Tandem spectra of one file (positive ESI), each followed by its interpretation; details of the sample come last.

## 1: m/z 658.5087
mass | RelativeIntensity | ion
55.055 | 41 | C4H7+
57.071 | 647 | C4H9+
69.071 | 45 | C5H9+
71.086 | 392 | C5H11+
73.065 | 95 | C4H9O+
85.102 | 186 | C6H13+
87.045 | 90 | C4H7O2+
89.060 | 1000 | C4H9O2+
117.091 | 41 | C6H13O2+
133.086 | 225 | C6H13O3+
641.488 | 46 | C33H69O11+ loss of NH3
658.509 | 796 | precursor
Best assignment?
Tentatively C13-Alcohol-10-ethoxylate, CCCCCCCCCCCCCOCCOCCOCCOCCOCCOCCOCCOCCOCCOCCO or a related isomer (C33H68O11, [M+NH4]+). Retention 13.5 min.
Ranked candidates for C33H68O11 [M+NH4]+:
- C13-Alcohol-10-ethoxylate, CCCCCCCCCCCCCOCCOCCOCCOCCOCCOCCOCCOCCOCCOCCO (0.38)
- CC(C)CCCCCCCCCCOCCOCCOCCOCCOCCOCCOCCOCCOCCOCCO (0.04)
- none of these (0.58)

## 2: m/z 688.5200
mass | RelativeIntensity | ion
55.055 | 49 | C4H7+
57.071 | 800 | C4H9+
69.071 | 44 | C5H9+
71.086 | 453 | C5H11+
73.065 | 115 | C4H9O+
85.102 | 184 | C6H13+
86.097 | 99 | 
87.045 | 92 | C4H7O2+
89.060 | 1000 | C4H9O2+
117.092 | 41 | C6H13O2+
133.086 | 177 | C6H13O3+
184.073 | 75 | 
671.487 | 47 | 
688.520 | 813 | precursor
Which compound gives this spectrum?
Tentatively CCCCCCCCCCCCOCCOCCOCCOCCOCCOCCOCCOCCOCCOCCOCCO or a related isomer (C34H70O12, [M+NH4]+). Retention 12.6 min.
Ranked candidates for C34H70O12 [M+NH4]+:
- CCCCCCCCCCCCOCCOCCOCCOCCOCCOCCOCCOCCOCCOCCOCCO (0.56)
- none of these (0.44)

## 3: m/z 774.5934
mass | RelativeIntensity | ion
55.055 | 91 | C4H7+
57.071 | 831 | C4H9+
69.071 | 103 | C5H9+
71.086 | 390 | C5H11+
73.029 | 222 | C3H5O2+
73.066 | 133 | C4H9O+
83.086 | 50 | C6H11+
85.102 | 224 | C6H13+
86.097 | 77 | 
87.045 | 93 | C4H7O2+
89.060 | 1000 | C4H9O2+
133.087 | 162 | C6H13O3+
184.074 | 92 | 
774.595 | 493 | precursor
What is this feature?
C39H84NO13+; most likely C39H80O13 as [M+NH4]+. No structure assigned. Retention 14.3 min.
Ranked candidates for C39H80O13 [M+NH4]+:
- CCCCCCCCCCCCCCCOCCOCCOCCOCCOCCOCCOCCOCCOCCOCCOCCOCCO (0.08)
- CCCCCCCCCCCCCOCC(C)OCC(C)OCCOCCOCCOCCOCCOCCOCCOCCOCCOCCO (in silico) (0.03)
- CCCCCCCCCCCCOCC(C)OCC(C)OCC(C)OCCOCCOCCOCCOCCOCCOCCOCCOCCO (in silico) (0.03)
- none of these (0.86)

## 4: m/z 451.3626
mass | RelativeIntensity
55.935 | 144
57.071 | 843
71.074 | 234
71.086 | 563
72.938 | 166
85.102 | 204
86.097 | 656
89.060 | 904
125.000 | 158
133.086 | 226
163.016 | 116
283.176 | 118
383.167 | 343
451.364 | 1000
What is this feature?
No confident match or formula. Retention 13.1 min.

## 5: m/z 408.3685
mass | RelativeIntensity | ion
55.055 | 46 | C4H7+
57.071 | 638 | C4H9+
69.071 | 41 | C5H9+
71.086 | 368 | C5H11+
85.102 | 179 | C6H13+
89.060 | 719 | 
133.086 | 125 | 
195.123 | 70 | C8H19O5+
391.342 | 1000 | C22H47O5+ loss of NH3
Identity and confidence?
Tentatively 2-[2-[2-(2-tetradecoxyethoxy)ethoxy]ethoxy]ethanol, CCCCCCCCCCCCCCOCCOCCOCCOCCO or a related isomer (C22H46O5, [M+NH4]+). Likely class: Organooxygen compounds. Retention 14.2 min.
Ranked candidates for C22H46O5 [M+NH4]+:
- 2-[2-[2-(2-tetradecoxyethoxy)ethoxy]ethoxy]ethanol, CCCCCCCCCCCCCCOCCOCCOCCOCCO (0.51)
- none of these (0.49)

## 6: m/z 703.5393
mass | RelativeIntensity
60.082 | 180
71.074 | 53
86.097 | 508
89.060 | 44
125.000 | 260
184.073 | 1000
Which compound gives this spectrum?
Ranked ion formulas (unconfirmed): C38H76N2O7P+ 0.47. Retention 13.5 min.

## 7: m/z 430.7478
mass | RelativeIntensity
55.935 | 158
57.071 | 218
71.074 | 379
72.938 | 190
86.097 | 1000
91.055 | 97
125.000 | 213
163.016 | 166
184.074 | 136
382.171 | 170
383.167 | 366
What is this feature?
Unassigned. Retention 13.2 min.

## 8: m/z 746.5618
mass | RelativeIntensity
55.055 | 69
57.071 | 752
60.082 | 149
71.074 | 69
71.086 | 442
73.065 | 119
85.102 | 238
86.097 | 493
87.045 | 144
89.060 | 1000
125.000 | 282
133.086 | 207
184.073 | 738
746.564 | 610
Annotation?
Not annotated. Retention 13.4 min.

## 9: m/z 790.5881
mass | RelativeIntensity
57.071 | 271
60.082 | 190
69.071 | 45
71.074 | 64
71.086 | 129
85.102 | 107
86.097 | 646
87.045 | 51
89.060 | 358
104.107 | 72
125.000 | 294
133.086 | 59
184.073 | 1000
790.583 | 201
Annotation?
No annotation. Retention 13.4 min.

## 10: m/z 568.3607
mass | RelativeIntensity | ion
60.082 | 182 | C3H10N+
71.074 | 66 | 
86.097 | 604 | C5H12N+
104.108 | 83 | C5H14NO+
125.000 | 279 | C2H6O4P+
184.073 | 1000 | C5H15NO4P+
568.361 | 421 | precursor
What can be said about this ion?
Tentatively the lipid PC 19:0;O (C27H54NO9P, [M+H]+). Retention 11.2 min.

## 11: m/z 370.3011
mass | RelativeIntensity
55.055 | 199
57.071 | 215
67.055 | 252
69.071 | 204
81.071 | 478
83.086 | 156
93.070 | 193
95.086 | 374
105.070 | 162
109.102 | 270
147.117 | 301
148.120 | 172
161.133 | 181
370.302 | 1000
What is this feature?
No annotation. Retention 14.3 min.

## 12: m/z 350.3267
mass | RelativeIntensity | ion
57.071 | 819 | C4H9+
71.086 | 450 | C5H11+
85.102 | 201 | C6H13+
89.060 | 1000 | 
107.071 | 41 | C4H11O3+
133.086 | 151 | 
151.097 | 808 | C6H15O4+
333.300 | 979 | C19H41O4+ loss of NH3
What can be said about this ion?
Tentatively 2-[2-(2-tridecoxyethoxy)ethoxy]ethanol, CCCCCCCCCCCCCOCCOCCOCCO or a related isomer (C19H40O4, [M+NH4]+). Retention 13.9 min.
Ranked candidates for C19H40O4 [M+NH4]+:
- 2-[2-(2-tridecoxyethoxy)ethoxy]ethanol, CCCCCCCCCCCCCOCCOCCOCCO (0.57)
- 2-[2-[2-(11-methyldodecoxy)ethoxy]ethoxy]ethanol, CC(C)CCCCCCCCCCOCCOCCOCCO (0.07)
- none of these (0.36)

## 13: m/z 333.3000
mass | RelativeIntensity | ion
57.071 | 768 | C4H9+
59.050 | 56 | C3H7O+
71.086 | 466 | C5H11+
85.102 | 214 | C6H13+
89.060 | 1000 | 
107.071 | 45 | C4H11O3+
130.087 | 45 | 
133.086 | 232 | 
151.097 | 708 | C6H15O4+
333.300 | 168 | precursor
What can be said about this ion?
Tentatively 2-[2-(2-tridecoxyethoxy)ethoxy]ethanol, CCCCCCCCCCCCCOCCOCCOCCO or a related isomer (C19H40O4, [M+H]+). Likely class: Organooxygen compounds. Retention 13.9 min.
Ranked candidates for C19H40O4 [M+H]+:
- 2-[2-(2-tridecoxyethoxy)ethoxy]ethanol, CCCCCCCCCCCCCOCCOCCOCCO (0.64)
- 2-[2-[2-(11-methyldodecoxy)ethoxy]ethoxy]ethanol, CC(C)CCCCCCCCCCOCCOCCOCCO (0.04)
- none of these (0.32)

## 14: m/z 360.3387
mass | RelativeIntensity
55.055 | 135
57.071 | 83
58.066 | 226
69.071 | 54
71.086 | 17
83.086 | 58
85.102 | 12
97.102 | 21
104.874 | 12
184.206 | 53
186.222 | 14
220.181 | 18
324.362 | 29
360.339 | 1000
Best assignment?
Ranked ion formulas (unconfirmed): C23H42N3+ 0.29. Retention 10.9 min.

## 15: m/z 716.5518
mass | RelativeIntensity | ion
55.055 | 75 | C4H7+
57.071 | 766 | C4H9+
67.055 | 68 | C5H7+
69.071 | 95 | C5H9+
71.086 | 487 | C5H11+
73.029 | 105 | C3H5O2+
73.066 | 130 | C4H9O+
83.086 | 66 | C6H11+
85.102 | 240 | C6H13+
87.045 | 116 | C4H7O2+
89.060 | 1000 | C4H9O2+
133.086 | 195 | C6H13O3+
699.532 | 65 | 
716.553 | 796 | precursor
Identity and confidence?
Tentatively CCCCCCCCCCCCCCOCCOCCOCCOCCOCCOCCOCCOCCOCCOCCOCCO or a related isomer (C36H74O12, [M+NH4]+). Retention 14.0 min.
Ranked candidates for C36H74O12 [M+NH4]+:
- CCCCCCCCCCCCCCOCCOCCOCCOCCOCCOCCOCCOCCOCCOCCOCCO (0.55)
- none of these (0.45)

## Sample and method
Organism or sample type: Mus musculus domesticus
Mass spectrometer: Q Exactive
Material: serum
Project: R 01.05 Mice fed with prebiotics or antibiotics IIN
